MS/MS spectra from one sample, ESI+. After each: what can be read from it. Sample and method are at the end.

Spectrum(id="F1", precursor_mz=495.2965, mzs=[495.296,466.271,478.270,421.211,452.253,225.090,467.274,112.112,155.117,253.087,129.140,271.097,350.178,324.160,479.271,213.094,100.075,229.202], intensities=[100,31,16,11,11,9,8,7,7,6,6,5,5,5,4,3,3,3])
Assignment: Likely formula C28H38N4O4 ([M+H]+, ion C28H39N4O4+). Likely class: Macrolactams. Retention time: 2.8 min.
Peak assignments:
  100.075 C5H10NO+
  112.112 C7H14N+
  155.117 C8H15N2O+
  225.090 C15H13O2+
  229.202 C11H25N4O+
  253.087 C19H11N+•
  324.160 C20H22NO3+
  350.178 C25H22N2+•
  421.211 C25H29N2O4+ (C3H10N2 lost)
  452.253 C26H34N3O4+ (C2H5N lost)
  466.271 C27H36N3O4+ (CH3N lost)
  478.270 C28H36N3O4+ (NH3 lost)
  495.296 C28H39N4O4+ (precursor)
Structure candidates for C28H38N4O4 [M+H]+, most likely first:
  O=C1CC2NCCCNCCCCN(CCCN1)C(=O)CCc1ccc(O)c(c1)Oc1ccc2cc1 (in silico) 0.17
  other 0.83

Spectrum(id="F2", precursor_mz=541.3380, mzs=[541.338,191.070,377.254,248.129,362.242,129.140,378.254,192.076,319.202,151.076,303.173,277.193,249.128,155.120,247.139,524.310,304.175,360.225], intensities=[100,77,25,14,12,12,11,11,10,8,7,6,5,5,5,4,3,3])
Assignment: Likely formula C30H44N4O5 ([M+H]+, ion C30H45N4O5+). Retention time: 2.9 min.
Peak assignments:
  191.070 C11H11O3+
  247.139 C9H19N4O4+
  248.129 C17H16N2+•
  249.128 C18H17O+
  303.173 C22H23O+
  319.202 C18H27N2O3+
  362.242 C20H32N3O3+
  377.254 C20H33N4O3+
  378.254 C24H32N3O+
  524.310 C30H42N3O5+ (NH3 lost)
  541.338 C30H45N4O5+ (precursor)

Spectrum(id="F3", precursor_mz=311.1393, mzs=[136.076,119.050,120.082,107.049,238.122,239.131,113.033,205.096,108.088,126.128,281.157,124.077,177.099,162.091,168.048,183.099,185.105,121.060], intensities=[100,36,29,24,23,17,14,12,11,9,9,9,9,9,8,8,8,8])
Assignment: Best ion formula, uncertain: C18H19N2O3+. Retention time: 3.3 min.
Peak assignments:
  107.049 C7H7O+
  121.060 C3H9N2O3+
  136.076 C8H10NO+
  162.091 C10H12NO+
  205.096 C11H13N2O2+
  238.122 C16H16NO+ (C2H3NO2 lost)
  239.131 C16H17NO+•
Structure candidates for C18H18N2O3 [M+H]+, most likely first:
  cyclo(L-Tyr-Phe), O=C1NC(Cc2ccc(O)cc2)C(=O)NC1Cc1ccccc1 0.23
  other 0.77

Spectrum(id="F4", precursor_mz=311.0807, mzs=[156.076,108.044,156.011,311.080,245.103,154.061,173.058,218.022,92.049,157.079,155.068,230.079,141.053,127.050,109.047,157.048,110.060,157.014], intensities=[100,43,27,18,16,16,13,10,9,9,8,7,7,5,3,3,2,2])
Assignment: Likely Sulfadimethoxine, COc1cc(NS(=O)(=O)c2ccc(N)cc2)nc(OC)n1 (C12H14N4O4S, [M+H]+). Likely class: Benzene and substituted derivatives. Retention time: 3.8 min.
Peak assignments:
  92.049 C6H6N+ (*c1ccc(N)cc1)
  108.044 C6H6NO+
  127.050 C5H7N2O2+
  154.061 C6H8N3O2+ (*Nc1cc(OC)nc(OC)n1)
  156.011 C6H6NO2S+ (*S(=O)(=O)c1ccc(N)cc1)
  156.076 C6H10N3O2+ (*Nc1cc(OC)nc(OC)n1)
  173.058 C9H7N3O+•
  218.022 C6H8N3O4S+ (*S(=O)(=O)Nc1cc(OC)nc(OC)n1)
  245.103 C12H13N4O2+ (H2O2S lost)
  311.080 C12H15N4O4S+ (precursor)
Structure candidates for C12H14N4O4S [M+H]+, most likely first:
  Sulfadimethoxine, COc1cc(NS(=O)(=O)c2ccc(N)cc2)nc(OC)n1 0.79
  sulphamoprine, COc1cc(OC)nc(NS(=O)(=O)c2ccc(N)cc2)n1 0.09
  Sulfadoxine, COc1ncnc(NS(=O)(=O)c2ccc(N)cc2)c1OC 0.05
  other 0.07

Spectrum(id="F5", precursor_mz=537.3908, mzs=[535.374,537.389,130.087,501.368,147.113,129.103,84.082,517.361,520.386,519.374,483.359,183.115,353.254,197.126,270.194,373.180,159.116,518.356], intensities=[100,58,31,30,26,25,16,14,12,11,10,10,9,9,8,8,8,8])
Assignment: Best ion formula, uncertain: C30H53N2O6+. Retention time: 4.0 min.

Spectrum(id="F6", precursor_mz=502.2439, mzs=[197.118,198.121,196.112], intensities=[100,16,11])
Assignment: Best ion formula, uncertain: C27H36NO8+. A better scan would help confirm this. Retention time: 4.1 min.

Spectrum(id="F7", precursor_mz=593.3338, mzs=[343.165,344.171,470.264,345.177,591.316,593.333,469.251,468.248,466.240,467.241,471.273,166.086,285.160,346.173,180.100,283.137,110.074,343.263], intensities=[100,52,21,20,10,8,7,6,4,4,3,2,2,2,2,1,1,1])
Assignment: Likely formula C33H44N4O6 ([M+H]+, ion C33H45N4O6+). Retention time: 4.2 min.
Peak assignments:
  343.165 C19H23N2O4+
  344.171 C19H24N2O4+•
  468.248 C26H34N3O5+
  470.264 C26H36N3O5+
  593.333 C33H45N4O6+ (precursor)
Structure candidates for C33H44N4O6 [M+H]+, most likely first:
  CCC1=C(C)C(=O)NC1CC1=NC(=Cc2[nH]c(CC3NC(=O)C(CC)C3C)c(C)c2CCC(=O)O)C(CCC(=O)O)=C1C (in silico) 0.12
  CCC=C(C)C(Cc1[nH]c(C=C2N=C(CC3NC(=O)C(C)=C3CC)C(C)=C2CCC(=O)O)c(CCC(=O)O)c1C)NC=O 0.04
  other 0.84

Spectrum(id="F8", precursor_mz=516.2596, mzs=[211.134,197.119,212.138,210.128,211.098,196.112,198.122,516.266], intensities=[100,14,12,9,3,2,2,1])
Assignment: Best ion formula, uncertain: C28H38NO8+. A better scan would help confirm this. Retention time: 4.3 min.

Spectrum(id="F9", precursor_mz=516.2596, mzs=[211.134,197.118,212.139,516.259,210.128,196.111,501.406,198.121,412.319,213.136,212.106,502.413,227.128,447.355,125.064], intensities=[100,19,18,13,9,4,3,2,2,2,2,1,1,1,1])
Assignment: Best ion formula, uncertain: C28H38NO8+. A better scan would help confirm this. Retention time: 4.3 min.

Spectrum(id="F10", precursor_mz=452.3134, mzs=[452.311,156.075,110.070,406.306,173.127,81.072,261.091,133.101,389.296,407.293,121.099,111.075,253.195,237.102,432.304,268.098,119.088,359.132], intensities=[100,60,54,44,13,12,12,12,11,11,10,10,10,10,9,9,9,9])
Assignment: Composition C24H42N3O5+; not identified further. A better scan would help confirm this. Retention time: 4.4 min.

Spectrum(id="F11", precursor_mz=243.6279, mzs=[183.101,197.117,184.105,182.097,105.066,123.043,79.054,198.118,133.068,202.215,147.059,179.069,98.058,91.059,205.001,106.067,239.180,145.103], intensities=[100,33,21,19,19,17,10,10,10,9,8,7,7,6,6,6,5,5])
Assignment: Formula: undetermined. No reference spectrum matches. Retention time: 4.5 min.

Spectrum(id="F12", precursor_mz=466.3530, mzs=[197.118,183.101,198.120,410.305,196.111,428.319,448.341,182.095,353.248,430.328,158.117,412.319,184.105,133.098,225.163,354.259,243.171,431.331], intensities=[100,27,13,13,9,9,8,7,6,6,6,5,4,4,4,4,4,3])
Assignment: Best ion formula, uncertain: C27H48NO5+. Retention time: 4.5 min.

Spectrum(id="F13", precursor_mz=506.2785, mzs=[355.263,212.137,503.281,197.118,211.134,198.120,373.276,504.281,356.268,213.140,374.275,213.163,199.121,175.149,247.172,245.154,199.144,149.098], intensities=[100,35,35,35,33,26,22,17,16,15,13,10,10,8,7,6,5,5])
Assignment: Composition C24H44NO8S+; not identified further. A better scan would help confirm this. Retention time: 4.7 min.

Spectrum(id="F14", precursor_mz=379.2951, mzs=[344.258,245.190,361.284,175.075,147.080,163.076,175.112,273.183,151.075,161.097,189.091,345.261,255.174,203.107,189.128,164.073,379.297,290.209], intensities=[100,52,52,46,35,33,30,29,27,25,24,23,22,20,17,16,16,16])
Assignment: Best ion formula, uncertain: C22H39N2O3+. Retention time: 4.8 min.
Peak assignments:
  147.080 C10H11O+
  151.075 C9H11O2+
  161.097 C11H13O+
  163.076 C10H11O2+
  175.075 C11H11O2+
  175.112 C12H15O+
  189.091 C12H13O2+
  189.128 C13H17O+
  203.107 C13H15O2+
  245.190 C17H25O+
  344.258 C22H34NO2+ (H2O + NH3 lost)
  361.284 C22H37N2O2+ (H2O lost)
  379.297 C22H39N2O3+ (precursor)

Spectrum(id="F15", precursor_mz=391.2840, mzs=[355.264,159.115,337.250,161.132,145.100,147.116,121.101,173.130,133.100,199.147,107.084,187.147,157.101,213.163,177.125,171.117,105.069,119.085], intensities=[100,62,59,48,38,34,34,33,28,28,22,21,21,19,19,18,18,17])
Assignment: Likely formula C24H38O4 ([M+H]+, ion C24H39O4+). Retention time: 4.8 min.

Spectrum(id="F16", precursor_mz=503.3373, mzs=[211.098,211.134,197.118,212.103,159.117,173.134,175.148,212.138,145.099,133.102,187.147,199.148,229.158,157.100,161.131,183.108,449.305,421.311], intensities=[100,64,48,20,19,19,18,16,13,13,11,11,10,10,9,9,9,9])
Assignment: Composition C30H47O6+; not identified further. A better scan would help confirm this. Retention time: 5.0 min.

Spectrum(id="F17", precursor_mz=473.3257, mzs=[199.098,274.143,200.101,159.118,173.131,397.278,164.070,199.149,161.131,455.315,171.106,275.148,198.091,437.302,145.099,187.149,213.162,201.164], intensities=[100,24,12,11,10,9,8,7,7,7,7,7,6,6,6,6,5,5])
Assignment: Composition C29H45O5+; not identified further. A better scan would help confirm this. Retention time: 5.1 min.

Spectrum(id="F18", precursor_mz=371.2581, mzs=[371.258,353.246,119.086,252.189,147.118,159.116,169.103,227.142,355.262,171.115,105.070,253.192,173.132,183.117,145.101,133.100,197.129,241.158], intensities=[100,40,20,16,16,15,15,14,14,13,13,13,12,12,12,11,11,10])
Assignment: Composition C24H35O3+; not identified further. Retention time: 5.2 min.

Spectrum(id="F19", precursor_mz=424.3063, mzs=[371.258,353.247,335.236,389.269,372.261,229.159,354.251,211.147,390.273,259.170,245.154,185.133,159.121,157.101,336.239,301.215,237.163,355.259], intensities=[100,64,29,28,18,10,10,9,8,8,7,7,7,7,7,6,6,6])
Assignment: Tentatively 3-Dehydrocholic acid, CC(CCC(=O)O)C1CCC2C3C(O)CC4CC(=O)CCC4(C)C3CC(O)C12C (C24H38O5, [M+NH4]+). Retention time: 5.2 min.
Peak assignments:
  157.101 C12H13+
  211.147 C16H19+
  229.159 C16H21O+
  335.236 C24H31O+ (H11NO4 lost)
  353.247 C24H33O2+ (H9NO3 lost)
  371.258 C24H35O3+ (2 H2O + NH3 lost)
  389.269 C24H37O4+ (H2O + NH3 lost)
Structure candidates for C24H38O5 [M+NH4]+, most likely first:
  3-Dehydrocholic acid, CC(CCC(=O)O)C1CCC2C3C(O)CC4CC(=O)CCC4(C)C3CC(O)C12C 0.64
  other 0.36

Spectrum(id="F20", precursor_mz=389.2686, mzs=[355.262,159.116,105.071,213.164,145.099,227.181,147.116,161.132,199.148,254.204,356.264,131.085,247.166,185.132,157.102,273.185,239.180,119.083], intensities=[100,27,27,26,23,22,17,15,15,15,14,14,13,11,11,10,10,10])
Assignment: Composition C24H37O4+; not identified further. Retention time: 5.2 min.

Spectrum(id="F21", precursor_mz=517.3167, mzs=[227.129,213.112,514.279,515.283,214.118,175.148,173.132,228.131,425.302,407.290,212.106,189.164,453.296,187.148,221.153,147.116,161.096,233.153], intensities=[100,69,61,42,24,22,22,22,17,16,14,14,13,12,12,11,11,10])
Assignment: Best ion formula, uncertain: C30H45O7+. A better scan would help confirm this. Retention time: 5.3 min.

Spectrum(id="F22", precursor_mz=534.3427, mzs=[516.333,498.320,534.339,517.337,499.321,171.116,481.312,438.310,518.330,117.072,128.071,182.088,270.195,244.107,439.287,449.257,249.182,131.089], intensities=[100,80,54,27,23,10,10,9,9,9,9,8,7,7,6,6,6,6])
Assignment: Best ion formula, uncertain: C30H48NO7+. Retention time: 5.4 min.
Peak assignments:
  128.071 C6H10NO2+
  171.116 C13H15+
  498.320 C30H44NO5+ (2 H2O lost)
  516.333 C30H46NO6+ (H2O lost)
  534.339 C30H48NO7+ (precursor)

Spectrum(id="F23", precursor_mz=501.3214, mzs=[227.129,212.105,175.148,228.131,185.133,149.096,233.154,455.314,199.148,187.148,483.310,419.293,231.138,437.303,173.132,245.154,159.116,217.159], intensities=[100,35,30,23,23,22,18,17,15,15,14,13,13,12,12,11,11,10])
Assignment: Likely formula C30H44O6 ([M+H]+, ion C30H45O6+). Retention time: 5.7 min.
Peak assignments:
  149.096 C10H13O+
  159.116 C12H15+
  173.132 C13H17+
  175.148 C13H19+
  185.133 C14H17+
  187.148 C14H19+
  199.148 C15H19+
  217.159 C15H21O+
  231.138 C15H19O2+
  233.154 C15H21O2+
  245.154 C16H21O2+
  419.293 C29H39O2+ (CH6O4 lost)
  437.303 C29H41O3+ (CH2O2 + H2O lost)
  455.314 C29H43O4+ (CH2O2 lost)
  483.310 C30H43O5+ (H2O lost)

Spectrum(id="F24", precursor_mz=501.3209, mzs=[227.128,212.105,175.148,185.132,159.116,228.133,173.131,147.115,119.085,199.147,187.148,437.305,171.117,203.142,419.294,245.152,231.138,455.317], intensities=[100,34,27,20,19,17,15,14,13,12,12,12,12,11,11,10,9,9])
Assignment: Likely formula C30H44O6 ([M+H]+, ion C30H45O6+). Retention time: 5.7 min.
Peak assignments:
  119.085 C9H11+
  159.116 C12H15+
  171.117 C13H15+
  173.131 C13H17+
  175.148 C13H19+
  185.132 C14H17+
  187.148 C14H19+
  199.147 C15H19+
  203.142 C14H19O+
  212.105 C11H16O4+•
  231.138 C15H19O2+
  245.152 C16H21O2+
  419.294 C29H39O2+ (CH6O4 lost)
  437.305 C29H41O3+ (CH2O2 + H2O lost)

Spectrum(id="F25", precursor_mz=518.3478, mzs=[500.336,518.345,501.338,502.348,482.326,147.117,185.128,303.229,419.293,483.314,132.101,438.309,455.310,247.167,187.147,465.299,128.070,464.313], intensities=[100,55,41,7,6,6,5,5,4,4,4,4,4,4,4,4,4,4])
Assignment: Best ion formula, uncertain: C30H48NO6+. Retention time: 5.7 min.
Peak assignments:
  132.101 C6H14NO2+
  147.117 C11H15+
  419.293 C29H39O2+ (CH9NO4 lost)
  482.326 C30H44NO4+ (2 H2O lost)
  500.336 C30H46NO5+ (H2O lost)
  518.345 C30H48NO6+ (precursor)

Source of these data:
Sample origin: Mus musculus
MS platform: impact
Sample: method: C18 RP-UHPLC, Bruker Maxis Impact, positive ESI; health: healthy; extract: methanol-water (1:1); material: caecum tissue
Project: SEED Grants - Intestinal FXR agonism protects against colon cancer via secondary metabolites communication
Tags: SEED Grants, Mouse, GNPS, Metabolomics
